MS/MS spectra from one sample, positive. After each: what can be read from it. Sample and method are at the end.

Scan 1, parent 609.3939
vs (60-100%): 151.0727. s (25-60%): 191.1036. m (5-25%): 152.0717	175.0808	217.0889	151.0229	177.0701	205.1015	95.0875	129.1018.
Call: Best ion formula, uncertain: C34H57O9+. A better scan would help confirm this. Some main peaks are unassigned, so the spectrum may be mixed. Retention 441 s.

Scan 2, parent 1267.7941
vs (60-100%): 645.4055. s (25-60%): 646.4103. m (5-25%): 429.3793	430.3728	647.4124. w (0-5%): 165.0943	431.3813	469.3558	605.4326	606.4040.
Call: Best ion formula, uncertain: C70H116NaO18+. Some main peaks are unassigned, so the spectrum may be mixed. Retention 451 s.

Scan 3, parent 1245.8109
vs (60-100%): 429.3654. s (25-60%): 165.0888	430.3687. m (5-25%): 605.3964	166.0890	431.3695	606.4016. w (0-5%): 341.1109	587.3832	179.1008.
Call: Best ion formula, uncertain: C70H117O18+. A better scan would help confirm this. Some main peaks are unassigned, so the spectrum may be mixed. Retention 452 s.

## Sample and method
Organism: Mus musculus
Mass spectrometer: maXis
Treatment: gavage of phenylalanocholic, leucocholic and tyrosocholic acid mix
Extract: methanol-water (7:3)
Material: ileum
Method: C18 reverse phase, ESI positive, maXis Impact HD
Health: healthy
Background: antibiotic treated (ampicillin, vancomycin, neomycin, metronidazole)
Data set: Antibiotic Mice All Tissue
Tags: Antibiotics, Bile Acids, Mice tissue
